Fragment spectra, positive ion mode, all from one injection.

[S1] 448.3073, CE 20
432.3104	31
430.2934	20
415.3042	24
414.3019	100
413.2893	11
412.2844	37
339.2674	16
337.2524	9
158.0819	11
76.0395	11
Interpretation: Ion formula C26H42NO5+; adduct and structure open. Observed at 5.7 min.

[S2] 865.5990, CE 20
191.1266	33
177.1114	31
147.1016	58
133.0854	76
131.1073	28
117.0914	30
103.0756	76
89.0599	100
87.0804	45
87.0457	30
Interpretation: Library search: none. Formula: undetermined. By mass alone: 89.0599 C4H9O2+, 87.0457 C4H7O2+. Commonly read as 89.0599 (polyethylene glycol unit), though other structures fit. The spectrum may be mixed. Observed at 5.4 min.

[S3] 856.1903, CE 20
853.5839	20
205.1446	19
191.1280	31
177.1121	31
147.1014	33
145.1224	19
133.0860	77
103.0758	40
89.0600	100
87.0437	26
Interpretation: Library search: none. Formula: undetermined. By mass alone: 89.0600 C4H9O2+, 87.0437 C4H7O2+. Commonly read as 89.0600 (polyethylene glycol unit), though other structures fit. The spectrum may be mixed. Observed at 5.5 min.

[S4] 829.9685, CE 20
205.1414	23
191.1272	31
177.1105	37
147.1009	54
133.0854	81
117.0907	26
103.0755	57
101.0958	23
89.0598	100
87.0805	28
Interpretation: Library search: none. Formula: undetermined. By mass alone: 89.0598 C4H9O2+. Commonly read as 89.0598 (polyethylene glycol unit), though other structures fit. The spectrum may be mixed. Observed at 5.4 min.

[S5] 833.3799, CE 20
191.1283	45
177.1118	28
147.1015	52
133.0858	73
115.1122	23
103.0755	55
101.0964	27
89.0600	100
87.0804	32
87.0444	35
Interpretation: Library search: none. Formula: undetermined. By mass alone: 89.0600 C4H9O2+, 87.0444 C4H7O2+. Commonly read as 89.0600 (polyethylene glycol unit), though other structures fit. The spectrum may be mixed. Observed at 5.5 min.

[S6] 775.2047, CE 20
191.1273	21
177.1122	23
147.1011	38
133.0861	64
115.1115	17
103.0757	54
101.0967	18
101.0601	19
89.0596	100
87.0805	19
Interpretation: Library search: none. Formula: undetermined. By mass alone: 89.0596 C4H9O2+. Commonly read as 89.0596 (polyethylene glycol unit), though other structures fit. The spectrum may be mixed. Observed at 5.5 min.

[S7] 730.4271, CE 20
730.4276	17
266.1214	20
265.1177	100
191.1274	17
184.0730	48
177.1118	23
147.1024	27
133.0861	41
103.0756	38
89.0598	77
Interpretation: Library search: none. Formula: undetermined. By mass alone: 89.0598 C4H9O2+. Commonly read as 89.0598 (polyethylene glycol unit), though other structures fit. Observed at 5.7 min.

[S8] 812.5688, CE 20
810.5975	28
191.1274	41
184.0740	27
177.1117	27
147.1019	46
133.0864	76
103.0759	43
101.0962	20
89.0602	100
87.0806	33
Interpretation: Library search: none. Formula: undetermined. By mass alone: 89.0602 C4H9O2+. Commonly read as 89.0602 (polyethylene glycol unit), though other structures fit. The spectrum may be mixed. Observed at 5.5 min.

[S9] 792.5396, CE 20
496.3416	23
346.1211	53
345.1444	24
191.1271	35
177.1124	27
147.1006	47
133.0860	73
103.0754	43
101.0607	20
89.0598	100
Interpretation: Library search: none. Formula: undetermined. By mass alone: 89.0598 C4H9O2+. Commonly read as 89.0598 (polyethylene glycol unit), though other structures fit. The spectrum may be mixed. Observed at 5.5 min.

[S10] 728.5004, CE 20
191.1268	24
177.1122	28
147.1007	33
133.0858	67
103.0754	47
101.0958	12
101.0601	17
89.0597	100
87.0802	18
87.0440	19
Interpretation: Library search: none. Formula: undetermined. By mass alone: 89.0597 C4H9O2+, 87.0440 C4H7O2+. Commonly read as 89.0597 (polyethylene glycol unit), though other structures fit. The spectrum may be mixed. Observed at 5.4 min.

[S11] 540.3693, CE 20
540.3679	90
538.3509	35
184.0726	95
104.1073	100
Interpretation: [M+H]+ of C26H54NO8P; a weak lead is CCCCCCCCCCCCCCCCCC(=O)OCC(COP(=O)([O-])OCC[N+](C)(C)C)OO or something close to it. Class: Glycerophospholipids. A better scan would help confirm this. Observed at 5.7 min.
Fragment ions: 540.3679 C26H55NO8P+ precursor | 184.0726 C5H15NO4P+ | 104.1073 C5H14NO+

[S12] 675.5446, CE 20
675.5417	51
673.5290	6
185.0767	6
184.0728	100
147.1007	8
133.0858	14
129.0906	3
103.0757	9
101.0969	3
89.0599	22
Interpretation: Likely the lipid SM 32:1;O2 (C37H75N2O6P, [M+H]+). The spectrum may be mixed. Observed at 5.6 min.
Fragment ions: 675.5417 C37H76N2O6P+ precursor | 184.0728 C5H15NO4P+ | 147.1007 C7H15O3+ | 103.0757 C5H11O2+

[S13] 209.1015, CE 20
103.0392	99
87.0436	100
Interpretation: Ion formula C8H17O6+; adduct and structure open. Observed at 5.6 min.
Fragment ions: 103.0392 C4H7O3+ | 87.0436 C4H7O2+

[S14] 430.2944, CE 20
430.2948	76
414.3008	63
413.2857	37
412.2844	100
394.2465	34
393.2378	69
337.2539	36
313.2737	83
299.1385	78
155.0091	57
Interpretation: Ion formula C26H40NO4+; adduct and structure open. Another ion of the same compound would help confirm this. Observed at 5.7 min.

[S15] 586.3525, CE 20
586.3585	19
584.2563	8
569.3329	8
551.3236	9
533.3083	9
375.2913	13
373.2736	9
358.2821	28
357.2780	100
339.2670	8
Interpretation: Ion C30H52NO10+, likely [M+NH4]+ of C30H48O10; structure open. Class: Steroids and steroid derivatives. Observed at 5.7 min.
Fragment ions: 586.3585 C30H52NO10+ precursor | 569.3329 C30H49O10+ (NH3 lost) | 551.3236 C30H47O9+ (H2O + NH3 lost) | 533.3083 C30H45O8+ (2 H2O + NH3 lost) | 375.2913 C24H39O3+ | 373.2736 C24H37O3+ | 357.2780 C24H37O2+
Candidates for C30H48O10 [M+NH4]+, with the chance of each: CC(CCC(=O)O)C1CCC2C3C(O)CC4CC(OC5OC(C(=O)O)C(O)C(O)C5O)CCC4(C)C3CCC12C, p=18% | hyodeoxycholate 6-O-(beta-glucuronate), CC(CCC(=O)O)C1CCC2C3CC(OC4OC(C(=O)O)C(O)C(O)C4O)C4CC(O)CCC4(C)C3CCC12C, p=14% | chenodeoxycholoyl-24-O-(beta-glucuronate), CC(CCC(=O)OC1OC(C(=O)O)C(O)C(O)C1O)C1CCC2C3C(O)CC4CC(O)CCC4(C)C3CCC12C, p=11% | deoxycholic acid 3-glucuronide, CC(CCC(=O)O)C1CCC2C3CCC4CC(OC5OC(C(=O)O)C(O)C(O)C5O)CCC4(C)C3CC(O)C12C, p=9% | none of these, p=48%

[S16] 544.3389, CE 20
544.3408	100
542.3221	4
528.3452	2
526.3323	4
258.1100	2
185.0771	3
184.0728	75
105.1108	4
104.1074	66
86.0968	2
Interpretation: Likely the lipid LPC 20:4 (C28H50NO7P, [M+H]+). Observed at 5.6 min.
Fragment ions: 544.3408 C28H51NO7P+ precursor | 526.3323 C28H49NO6P+ (H2O lost) | 184.0728 C5H15NO4P+ | 104.1074 C5H14NO+

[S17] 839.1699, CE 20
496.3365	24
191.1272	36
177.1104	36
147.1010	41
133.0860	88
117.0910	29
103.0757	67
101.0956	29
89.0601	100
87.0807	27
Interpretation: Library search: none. Formula: undetermined. By mass alone: 89.0601 C4H9O2+. Commonly read as 89.0601 (polyethylene glycol unit), though other structures fit. The spectrum may be mixed. Observed at 5.5 min.

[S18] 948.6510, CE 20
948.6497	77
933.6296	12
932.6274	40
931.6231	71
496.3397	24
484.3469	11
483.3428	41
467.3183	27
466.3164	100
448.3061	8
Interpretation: [2M+NH4]+ of C26H43NO6, probably glycocholic acid, CC(CCC(=O)NCC(=O)O)C1CCC2C3C(O)CC4CC(O)CCC4(C)C3CC(O)C12C. Class: Steroids and steroid derivatives. Another ion of the same compound would help confirm this. Observed at 5.7 min.
Fragment ions: 948.6497 C52H90N3O12+ precursor | 932.6274 C51H86N3O12+ (CH4 lost) | 931.6231 C52H87N2O12+ (NH3 lost)

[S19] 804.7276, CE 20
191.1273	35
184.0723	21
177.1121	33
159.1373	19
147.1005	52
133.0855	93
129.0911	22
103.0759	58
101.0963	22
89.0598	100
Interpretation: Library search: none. Formula: undetermined. By mass alone: 89.0598 C4H9O2+. Commonly read as 89.0598 (polyethylene glycol unit), though other structures fit. The spectrum may be mixed. Observed at 5.5 min.

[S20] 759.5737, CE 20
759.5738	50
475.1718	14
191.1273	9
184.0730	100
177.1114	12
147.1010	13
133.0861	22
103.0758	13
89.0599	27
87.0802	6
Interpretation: Likely the lipid PC 34:2 (C42H80NO8P, [M+H]+). What was isolated is the M+1 isotope of that ion. The spectrum may be mixed. Observed at 5.5 min.

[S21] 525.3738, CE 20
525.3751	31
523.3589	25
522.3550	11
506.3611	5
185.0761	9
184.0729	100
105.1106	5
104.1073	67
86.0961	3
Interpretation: Ion formula C26H55NO7P+; adduct and structure open. Class: Glycerophospholipids. What was isolated is the M+1 isotope of that ion. Observed at 5.6 min.

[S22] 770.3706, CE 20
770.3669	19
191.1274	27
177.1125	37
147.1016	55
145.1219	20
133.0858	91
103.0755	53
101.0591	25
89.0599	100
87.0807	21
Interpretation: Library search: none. Formula: undetermined. By mass alone: 89.0599 C4H9O2+. Commonly read as 89.0599 (polyethylene glycol unit), though other structures fit. The spectrum may be mixed. Observed at 5.5 min.

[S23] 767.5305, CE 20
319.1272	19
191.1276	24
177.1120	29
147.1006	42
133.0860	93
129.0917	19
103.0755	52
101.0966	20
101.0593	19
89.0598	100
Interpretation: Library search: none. Formula: undetermined. By mass alone: 89.0598 C4H9O2+. Commonly read as 89.0598 (polyethylene glycol unit), though other structures fit. The spectrum may be mixed. Observed at 5.4 min.

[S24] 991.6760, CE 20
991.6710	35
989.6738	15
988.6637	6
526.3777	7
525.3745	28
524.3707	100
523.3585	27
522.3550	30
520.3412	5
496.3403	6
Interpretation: Ion formula C48H101N2O14P2+; adduct and structure open. A better scan would help confirm this. Much of the strong signal is not assigned to this ion. Observed at 5.7 min.

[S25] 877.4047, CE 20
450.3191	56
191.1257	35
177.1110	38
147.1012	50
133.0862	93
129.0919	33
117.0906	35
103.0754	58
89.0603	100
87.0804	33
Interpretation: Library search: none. Formula: undetermined. By mass alone: 89.0603 C4H9O2+. Commonly read as 89.0603 (polyethylene glycol unit), though other structures fit. The spectrum may be mixed. Observed at 5.4 min.

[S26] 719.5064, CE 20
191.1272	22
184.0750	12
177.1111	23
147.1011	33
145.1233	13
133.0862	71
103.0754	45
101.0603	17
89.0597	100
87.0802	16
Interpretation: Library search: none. Formula candidates: C42H71O9+ (100% of fragment height). By mass alone: 89.0597 C4H9O2+. Commonly read as 89.0597 (polyethylene glycol unit), though other structures fit. The spectrum may be mixed. Observed at 5.5 min.

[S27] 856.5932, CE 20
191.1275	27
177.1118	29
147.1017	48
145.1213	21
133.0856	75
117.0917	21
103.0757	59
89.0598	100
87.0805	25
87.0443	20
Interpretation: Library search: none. Formula: undetermined. By mass alone: 89.0598 C4H9O2+, 87.0443 C4H7O2+. Commonly read as 89.0598 (polyethylene glycol unit), though other structures fit. The spectrum may be mixed. Observed at 5.4 min.

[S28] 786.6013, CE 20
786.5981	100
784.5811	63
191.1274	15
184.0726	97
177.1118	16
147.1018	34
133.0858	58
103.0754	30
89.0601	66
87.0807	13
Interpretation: Tentative composition C44H85NO8P+. The spectrum may be mixed. Observed at 5.5 min.
Fragment ions: 786.5981 C44H85NO8P+ precursor | 191.1274 C9H19O4+ | 184.0726 C5H15NO4P+ | 147.1018 C7H15O3+ | 103.0754 C5H11O2+ | 87.0807 C5H11O+

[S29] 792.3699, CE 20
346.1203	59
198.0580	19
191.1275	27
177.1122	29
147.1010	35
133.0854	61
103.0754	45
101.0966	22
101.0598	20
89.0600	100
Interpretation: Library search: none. Formula: undetermined. By mass alone: 89.0600 C4H9O2+. Commonly read as 89.0600 (polyethylene glycol unit), though other structures fit. The spectrum may be mixed. Observed at 5.5 min.

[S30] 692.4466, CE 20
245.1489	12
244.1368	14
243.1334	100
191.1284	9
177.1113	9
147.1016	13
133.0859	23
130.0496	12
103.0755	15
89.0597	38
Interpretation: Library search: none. Formula: undetermined. By mass alone: 89.0597 C4H9O2+. Commonly read as 89.0597 (polyethylene glycol unit), though other structures fit. The spectrum may be mixed. Observed at 5.5 min.

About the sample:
Source: Homo sapiens
MS platform: Bruker Impact II QqTOF
Study design: Serum metabolomics of adults with NAFLD-related cirrhosis, grouped as compensated or decompensated at baseline. The study asks whether serum metabolic signatures support gut microbial signatures of hepatic decompensation.
Material: serum
Clinical group: compensated NAFLD-related cirrhosis
Method: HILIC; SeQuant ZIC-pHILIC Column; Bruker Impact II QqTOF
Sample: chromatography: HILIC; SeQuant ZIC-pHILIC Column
Dataset: Cirrhosis-related metabolomics study
